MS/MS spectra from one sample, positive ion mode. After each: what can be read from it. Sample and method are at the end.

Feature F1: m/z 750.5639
69.034: 15 "C4H5O+", 80.949: 16, 81.071: 22 "C6H9+", 84.082: 16 "C5H10N+", 95.086: 23 "C7H11+", 102.092: 20 "C5H12NO+", 109.102: 21 "C8H13+", 121.102: 14 "C9H13+", 123.117: 46, 130.086: 28 "C6H12NO2+",
184.074: 135 "C5H15NO4P+", 187.072: 13, 202.108: 16 "C9H16NO4+", 283.263: 26 "C18H35O2+", 311.259: 16 "C19H35O3+", 313.275: 17 "C19H37O3+", 340.322: 109 "C21H42NO2+", 368.352: 18, 377.267: 13, 495.294: 81,
496.298: 25, 750.564: 999 "precursor"
ID: Tentative composition C40H81NO9P+. This spectrum alone may not be enough to confirm it. It comes off at 7.8 min.

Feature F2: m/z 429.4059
68.083: 480, 71.086: 276 "C5H11+", 80.949: 381, 81.071: 432 "C6H9+", 83.086: 352 "C6H11+", 90.977: 292, 91.054: 411 "C7H7+", 91.058: 744, 95.086: 447 "C7H11+", 97.102: 468 "C7H13+",
109.102: 369 "C8H13+", 111.117: 404 "C8H15+", 116.071: 444 "C5H10NO2+", 121.102: 327 "C9H13+", 123.117: 319, 139.112: 316 "C9H15O+", 167.056: 625, 203.128: 302, 303.305: 389 "C22H39+ loss of C3H14N2O3", 321.315: 513 "C22H41O+ loss of C3H12N2O2",
338.343: 999 "C22H44NO+ loss of C3H9NO2", 359.029: 818
ID: Tentative composition C25H53N2O3+. This scan alone may not settle the call. It comes off at 7.8 min.

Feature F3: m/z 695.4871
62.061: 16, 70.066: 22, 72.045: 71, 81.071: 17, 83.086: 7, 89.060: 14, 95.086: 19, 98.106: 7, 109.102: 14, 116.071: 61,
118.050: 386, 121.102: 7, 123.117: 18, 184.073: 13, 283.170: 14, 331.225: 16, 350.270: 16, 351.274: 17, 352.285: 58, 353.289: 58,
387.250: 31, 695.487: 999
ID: Ion formula C41H68NaO7+; adduct and structure open. This ion alone may not settle the call. It comes off at 7.8 min.

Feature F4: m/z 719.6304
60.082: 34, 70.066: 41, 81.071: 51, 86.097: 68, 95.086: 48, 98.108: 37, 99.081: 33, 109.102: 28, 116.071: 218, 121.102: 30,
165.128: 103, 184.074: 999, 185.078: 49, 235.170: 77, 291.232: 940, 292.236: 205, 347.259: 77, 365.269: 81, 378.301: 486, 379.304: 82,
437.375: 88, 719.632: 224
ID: Fragments with one fitting formula: 116.071 C5H10NO2+, 86.097 C5H12N+, 81.071 C6H9+. It comes off at 7.8 min.

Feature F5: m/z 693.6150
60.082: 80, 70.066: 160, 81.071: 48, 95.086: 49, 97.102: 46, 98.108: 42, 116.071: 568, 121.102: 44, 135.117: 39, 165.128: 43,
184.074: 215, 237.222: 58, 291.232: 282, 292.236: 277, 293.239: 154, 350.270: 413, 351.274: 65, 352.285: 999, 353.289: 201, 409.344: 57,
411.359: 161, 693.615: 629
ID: Tentative formulas, best first: C42H81N2O5+ (score 0.76, explains 83%). Assuming C42H81N2O5+: fragment formulas: 411.359 C24H47N2O3+, 409.344 C24H45N2O3+, 352.285 C21H38NO3+, 350.270 C21H36NO3+, 291.232 C19H31O2+, 237.222 C16H29O+, 165.128 C11H17O+, 121.102 C9H13+, 116.071 C5H10NO2+, 97.102 C7H13+, 95.086 C7H11+, 81.071 C6H9+, 70.066 C4H8N+, 60.082 C3H10N+. It comes off at 7.8 min.

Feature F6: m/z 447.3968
57.071: 611 "C4H9+", 69.034: 16, 71.086: 729 "C5H11+", 72.090: 21, 73.030: 13, 82.990: 999 "H4O3P+", 85.102: 617 "C6H13+", 86.105: 38, 89.061: 45, 90.978: 13,
91.058: 15, 95.086: 22, 98.106: 47, 99.118: 72 "C7H15+", 105.001: 37, 105.070: 18, 109.102: 19, 113.133: 33, 123.118: 22, 127.149: 17,
133.086: 17, 149.024: 139
ID: C26H56O3P+; most likely C26H55O3P as [M+H]+. No structure assigned. It comes off at 7.8 min.
Structure candidates for C26H55O3P [M+H]+, most likely first: ditridecyl hydrogen phosphite, CCCCCCCCCCCCCOP(O)OCCCCCCCCCCCCC: 0.30; bis(11-methyldodecyl) hydrogen phosphite, CC(C)CCCCCCCCCCOP(O)OCCCCCCCCCCC(C)C: 0.07; octyl bis(3,5,5-trimethylhexyl) phosphite, CCCCCCCCOP(OCCC(C)CC(C)(C)C)OCCC(C)CC(C)(C)C: 0.04; decyl dioctyl phosphite, CCCCCCCCCCOP(OCCCCCCCC)OCCCCCCCC: 0.04; CC(C)CCCCCCCOP(OCCCCCC(C)C)OCCCCCC(C)C (in silico): 0.03; none of these: 0.52

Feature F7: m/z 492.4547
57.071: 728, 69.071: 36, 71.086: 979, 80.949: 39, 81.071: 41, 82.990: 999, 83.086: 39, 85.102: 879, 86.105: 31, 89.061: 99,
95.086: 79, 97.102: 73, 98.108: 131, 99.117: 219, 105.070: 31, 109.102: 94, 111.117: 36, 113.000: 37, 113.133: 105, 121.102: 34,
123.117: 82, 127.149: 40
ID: Fragments with one fitting formula: 113.133 C8H17+, 109.102 C8H13+, 99.117 C7H15+, 97.102 C7H13+, 95.086 C7H11+, 89.061 C4H9O2+, 85.102 C6H13+, 71.086 C5H11+, 57.071 C4H9+. It comes off at 7.8 min.

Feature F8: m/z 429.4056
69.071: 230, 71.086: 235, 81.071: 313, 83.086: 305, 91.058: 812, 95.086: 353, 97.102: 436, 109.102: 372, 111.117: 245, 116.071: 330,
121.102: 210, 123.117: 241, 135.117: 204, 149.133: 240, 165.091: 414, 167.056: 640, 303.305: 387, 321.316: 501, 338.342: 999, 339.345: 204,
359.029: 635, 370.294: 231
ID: Losses from the precursor: C3H9NO2 to 338.342. Fragments with one fitting formula: 149.133 C11H17+, 135.117 C10H15+, 121.102 C9H13+, 116.071 C5H10NO2+, 111.117 C8H15+, 109.102 C8H13+, 97.102 C7H13+, 95.086 C7H11+, 83.086 C6H11+, 81.071 C6H9+, 71.086 C5H11+, 69.071 C5H9+. It comes off at 8.0 min.

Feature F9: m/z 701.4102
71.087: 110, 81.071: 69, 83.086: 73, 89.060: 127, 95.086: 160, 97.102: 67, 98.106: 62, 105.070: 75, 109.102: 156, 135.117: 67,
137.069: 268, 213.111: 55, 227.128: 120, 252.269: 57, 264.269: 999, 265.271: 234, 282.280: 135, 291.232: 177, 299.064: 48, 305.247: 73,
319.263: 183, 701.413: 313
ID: Tentative composition C42H63KO4P+. This ion alone may not settle the call. Some main peaks are unassigned, so the spectrum may be mixed. It comes off at 8.1 min.

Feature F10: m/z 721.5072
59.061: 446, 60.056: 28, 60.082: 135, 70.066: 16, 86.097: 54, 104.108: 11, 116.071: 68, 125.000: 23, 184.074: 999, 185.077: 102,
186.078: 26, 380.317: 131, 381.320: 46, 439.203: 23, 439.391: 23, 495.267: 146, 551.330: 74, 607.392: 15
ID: Fragments with one fitting formula: 116.071 C5H10NO2+, 86.097 C5H12N+, 60.082 C3H10N+, 59.061 C2H7N2+. It comes off at 8.1 min.

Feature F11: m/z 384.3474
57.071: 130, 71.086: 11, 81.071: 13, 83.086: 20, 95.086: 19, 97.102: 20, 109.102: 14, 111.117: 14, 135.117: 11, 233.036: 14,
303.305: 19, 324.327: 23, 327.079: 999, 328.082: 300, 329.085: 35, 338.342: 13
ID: Ion formula C23H46NO3+; adduct and structure open. This scan alone may not settle the call. Some main peaks are unassigned, so the spectrum may be mixed. It comes off at 8.1 min.

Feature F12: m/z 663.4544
55.027: 20, 55.030: 51, 57.071: 24, 98.105: 11, 383.141: 72 "C22H24O4P+", 439.204: 412 "C26H32O4P+", 440.207: 83, 495.267: 999 "C30H40O4P+ loss of C12H24", 496.270: 220, 551.330: 128 "C34H48O4P+ loss of C8H16",
552.334: 33
ID: [M+H]+ of C42H63O4P, probably Tris(2,4-di-tert-butylphenyl)phosphate, CC(C)(C)c1ccc(OP(=O)(Oc2ccc(C(C)(C)C)cc2C(C)(C)C)Oc2ccc(C(C)(C)C)cc2C(C)(C)C)c(C(C)(C)C)c1. Likely class: Organic phosphoric acids and derivatives. It comes off at 8.2 min.
Structure candidates for C42H63O4P [M+H]+, most likely first: Tris(2,4-di-tert-butylphenyl)phosphate, CC(C)(C)c1ccc(OP(=O)(Oc2ccc(C(C)(C)C)cc2C(C)(C)C)Oc2ccc(C(C)(C)C)cc2C(C)(C)C)c(C(C)(C)C)c1: 0.82; none of these: 0.18

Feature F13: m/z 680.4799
55.030: 51, 77.914: 26, 98.107: 164, 115.087: 131, 117.913: 22, 131.977: 22, 152.904: 21, 439.203: 171, 495.197: 52, 495.267: 999 "C30H40O4P+ loss of C12H27N",
496.271: 245, 543.919: 27, 551.329: 373 "C34H48O4P+ loss of C8H19N", 552.334: 119, 607.392: 40 "C38H56O4P+ loss of C4H11N", 608.908: 27, 653.200: 26
ID: Tentative composition C42H67NO4P+. This ion alone may not settle the call. It comes off at 8.2 min.

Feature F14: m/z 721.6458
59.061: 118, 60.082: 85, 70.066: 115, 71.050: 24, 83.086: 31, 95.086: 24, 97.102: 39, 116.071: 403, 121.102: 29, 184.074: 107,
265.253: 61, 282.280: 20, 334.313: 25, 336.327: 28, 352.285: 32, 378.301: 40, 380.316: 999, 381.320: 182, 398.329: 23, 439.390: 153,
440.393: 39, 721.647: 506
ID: Tentative formulas, best first: C44H85N2O5+ (score 0.81, explains 89%). Assuming C44H85N2O5+: fragments: 439.390 C26H51N2O3+, 380.316 C23H42NO3+, 378.301 C23H40NO3+, 265.253 C18H33O+, 116.071 C5H10NO2+, 70.066 C4H8N+, 60.082 C3H10N+, 59.061 C2H7N2+. It comes off at 8.4 min.

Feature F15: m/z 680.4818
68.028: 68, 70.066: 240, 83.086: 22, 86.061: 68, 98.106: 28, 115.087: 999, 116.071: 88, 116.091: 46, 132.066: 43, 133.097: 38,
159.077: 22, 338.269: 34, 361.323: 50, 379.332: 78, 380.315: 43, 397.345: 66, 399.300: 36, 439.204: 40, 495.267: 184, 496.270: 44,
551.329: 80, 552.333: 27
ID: Tentative composition C42H67NO4P+. This ion alone may not settle the call. It comes off at 8.4 min.

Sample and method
Organism: Mus musculus
Acquired on: Q Exactive Plus
Sample metadata: material: cells; strain: Neuro-2a; treatment: imidacloprid
Study: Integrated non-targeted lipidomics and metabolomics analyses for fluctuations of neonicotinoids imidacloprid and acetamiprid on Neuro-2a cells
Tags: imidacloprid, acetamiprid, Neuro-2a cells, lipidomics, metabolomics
